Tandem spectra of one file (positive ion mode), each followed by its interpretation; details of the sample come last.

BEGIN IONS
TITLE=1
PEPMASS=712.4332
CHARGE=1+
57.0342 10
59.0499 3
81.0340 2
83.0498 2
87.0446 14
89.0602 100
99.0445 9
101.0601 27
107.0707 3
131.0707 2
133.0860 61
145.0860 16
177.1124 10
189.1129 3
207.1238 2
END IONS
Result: Small ions: 145.0860 C7H13O3+, 133.0860 C6H13O3+, 101.0601 C5H9O2+, 99.0445 C5H7O2+, 89.0602 C4H9O2+, 87.0446 C4H7O2+. Commonly read as 133.0860 (polyethylene glycol unit), 89.0602 (polyethylene glycol unit), though other structures fit. Observed at 216 s.

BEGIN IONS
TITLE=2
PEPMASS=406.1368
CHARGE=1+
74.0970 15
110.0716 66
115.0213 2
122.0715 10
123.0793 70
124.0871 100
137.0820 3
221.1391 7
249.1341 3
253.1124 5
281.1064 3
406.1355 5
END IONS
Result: Small ions: 124.0871 C6H10N3+, 122.0715 C6H8N3+, 110.0716 C5H8N3+, 74.0970 C4H12N+. Commonly read as 110.0716 (histidine immonium), though other structures fit. Observed at 216 s.

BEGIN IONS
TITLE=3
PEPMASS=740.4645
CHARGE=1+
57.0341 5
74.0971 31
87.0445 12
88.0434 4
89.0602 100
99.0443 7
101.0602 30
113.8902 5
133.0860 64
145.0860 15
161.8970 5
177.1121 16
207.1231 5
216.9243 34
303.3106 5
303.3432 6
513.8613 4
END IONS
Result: Best ion formula, uncertain: C32H70NO17+. Estimated probability 0.85. Observed at 218 s.
Peaks: 207.1231 C9H19O5+; 177.1121 C8H17O4+; 145.0860 C7H13O3+; 133.0860 C6H13O3+; 101.0602 C5H9O2+; 99.0443 C5H7O2+; 89.0602 C4H9O2+; 87.0445 C4H7O2+; 57.0341 C3H5O+

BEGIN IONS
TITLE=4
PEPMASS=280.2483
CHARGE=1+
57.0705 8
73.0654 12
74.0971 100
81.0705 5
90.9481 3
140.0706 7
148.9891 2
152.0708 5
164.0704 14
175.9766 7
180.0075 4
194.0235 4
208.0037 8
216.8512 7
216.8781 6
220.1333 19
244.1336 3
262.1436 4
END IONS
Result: Small ions: 74.0971 C4H12N+, 73.0654 C4H9O+, 57.0705 C4H9+. Observed at 218 s.

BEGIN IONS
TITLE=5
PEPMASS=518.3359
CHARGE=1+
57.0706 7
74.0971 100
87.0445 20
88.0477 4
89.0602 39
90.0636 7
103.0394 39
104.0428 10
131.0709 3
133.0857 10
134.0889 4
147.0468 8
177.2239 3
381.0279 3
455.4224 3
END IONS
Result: Small ions: 103.0394 C4H7O3+, 89.0602 C4H9O2+, 87.0445 C4H7O2+, 74.0971 C4H12N+. Commonly read as 89.0602 (polyethylene glycol unit), though other structures fit. Observed at 218 s.

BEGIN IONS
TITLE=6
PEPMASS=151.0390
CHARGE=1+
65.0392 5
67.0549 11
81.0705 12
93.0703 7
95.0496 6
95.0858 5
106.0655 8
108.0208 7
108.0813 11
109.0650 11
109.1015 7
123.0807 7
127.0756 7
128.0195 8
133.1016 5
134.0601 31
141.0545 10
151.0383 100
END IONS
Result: The ion is C8H7O3+. Observed at 219 s.

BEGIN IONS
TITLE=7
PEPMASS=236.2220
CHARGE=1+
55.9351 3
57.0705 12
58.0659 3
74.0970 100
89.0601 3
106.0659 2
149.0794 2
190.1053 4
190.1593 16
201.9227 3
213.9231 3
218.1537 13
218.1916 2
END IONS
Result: Small ions: 74.0970 C4H12N+. Observed at 219 s.

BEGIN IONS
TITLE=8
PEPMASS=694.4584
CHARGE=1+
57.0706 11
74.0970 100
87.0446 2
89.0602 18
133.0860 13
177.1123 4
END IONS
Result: Small ions: 133.0860 C6H13O3+, 89.0602 C4H9O2+, 74.0970 C4H12N+. Commonly read as 89.0602 (polyethylene glycol unit), though other structures fit. Observed at 219 s.

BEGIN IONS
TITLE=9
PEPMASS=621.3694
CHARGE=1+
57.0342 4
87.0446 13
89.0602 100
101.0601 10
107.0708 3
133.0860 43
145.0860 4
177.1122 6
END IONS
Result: Best ion formula, uncertain: C27H57O15+. Estimated probability 0.89. Observed at 220 s.
Peaks: 177.1122 C8H17O4+; 145.0860 C7H13O3+; 133.0860 C6H13O3+; 101.0601 C5H9O2+; 89.0602 C4H9O2+; 87.0446 C4H7O2+

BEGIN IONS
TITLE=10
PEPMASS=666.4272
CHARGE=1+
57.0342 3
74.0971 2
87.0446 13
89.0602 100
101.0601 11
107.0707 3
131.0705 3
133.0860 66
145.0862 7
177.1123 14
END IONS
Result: Likely formula C29H60O15 ([M+NH4]+, ion C29H64NO15+). Estimated probability 0.82. Observed at 220 s.
Peaks: 177.1123 C8H17O4+; 145.0862 C7H13O3+; 133.0860 C6H13O3+; 101.0601 C5H9O2+; 89.0602 C4H9O2+; 87.0446 C4H7O2+
Possible structures for C29H60O15 [M+NH4]+ (probability): COCCOCCOCCOCCOCCOCCOCCOCCOCCOCCOCCOCCOCCOCCO (16%); OCCOCCOCCOCCOCCOCCOCCCOCCOCCOCCOCCOCCOCCOCCO (in silico) (6%); something else (78%)

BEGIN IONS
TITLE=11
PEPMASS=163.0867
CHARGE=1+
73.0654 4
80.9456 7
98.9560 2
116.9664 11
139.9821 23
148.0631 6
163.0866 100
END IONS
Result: Best ion formula, uncertain: C9H11N2O+. Observed at 221 s.

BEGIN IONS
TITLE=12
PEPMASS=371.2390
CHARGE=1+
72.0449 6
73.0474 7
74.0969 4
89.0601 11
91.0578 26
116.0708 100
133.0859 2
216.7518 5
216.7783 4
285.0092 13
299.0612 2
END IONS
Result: Tentative formulas, best first: C15H35N2O8+ 0.17. Small ions: 116.0708 C5H10NO2+, 89.0601 C4H9O2+, 72.0449 C3H6NO+. Observed at 221 s.

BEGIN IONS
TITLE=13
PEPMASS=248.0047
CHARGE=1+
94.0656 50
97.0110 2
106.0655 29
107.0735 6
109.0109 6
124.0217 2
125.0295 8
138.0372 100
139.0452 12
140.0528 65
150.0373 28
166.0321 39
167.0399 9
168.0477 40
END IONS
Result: Likely formula C8H9NO4S2 ([M+H]+, ion C8H10NO4S2+). Estimated probability 0.75. Observed at 222 s.
Peaks: 168.0477 C8H10NOS+ (loss of SO3); 166.0321 C8H8NOS+ (loss of H2O3S); 150.0373 C8H8NS+ (loss of H2O4S); 140.0528 C7H10NS+; 139.0452 C7H9NS+•; 138.0372 C7H8NS+; 109.0109 C6H5S+; 106.0655 C7H8N+; 94.0656 C6H8N+
Possible structures for C8H9NO4S2 [M+H]+ (probability): CN(C=O)c1ccccc1SS(=O)(=O)O (in silico) (12%); something else (88%)

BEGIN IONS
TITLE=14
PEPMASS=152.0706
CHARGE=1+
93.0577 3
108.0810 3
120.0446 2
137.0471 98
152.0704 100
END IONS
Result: [M+H]+ of C8H9NO2, probably 4-(Methylamino)benzoic acid, CNc1ccc(C(=O)O)cc1. Likely class: Benzene and substituted derivatives. Estimated probability 0.75. Observed at 222 s.
Peaks: 152.0704 C8H10NO2+ (precursor); 137.0471 C7H7NO2+•
Possible structures for C8H9NO2 [M+H]+ (probability): 4-(Methylamino)benzoic acid, CNc1ccc(C(=O)O)cc1 (75%); something else (25%)

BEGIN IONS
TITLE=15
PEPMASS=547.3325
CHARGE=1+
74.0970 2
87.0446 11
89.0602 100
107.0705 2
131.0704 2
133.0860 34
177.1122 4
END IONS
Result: [M+H]+ of C24H50O13, probably dodecaethylene glycol, OCCOCCOCCOCCOCCOCCOCCOCCOCCOCCOCCOCCO. Likely class: Organooxygen compounds. Estimated probability 0.84. Observed at 224 s.
Peaks: 133.0860 C6H13O3+ from *CCOCCOCCO; 89.0602 C4H9O2+ from *CCOCCO; 87.0446 C4H7O2+
Possible structures for C24H50O13 [M+H]+ (probability): dodecaethylene glycol, OCCOCCOCCOCCOCCOCCOCCOCCOCCOCCOCCOCCO (84%); something else (16%)

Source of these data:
Instrument: Q Exactive HF
Preparation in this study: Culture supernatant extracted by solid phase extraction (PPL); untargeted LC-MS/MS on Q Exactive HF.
Material: culture supernatant
Extract: solid phase extraction (PPL)
Data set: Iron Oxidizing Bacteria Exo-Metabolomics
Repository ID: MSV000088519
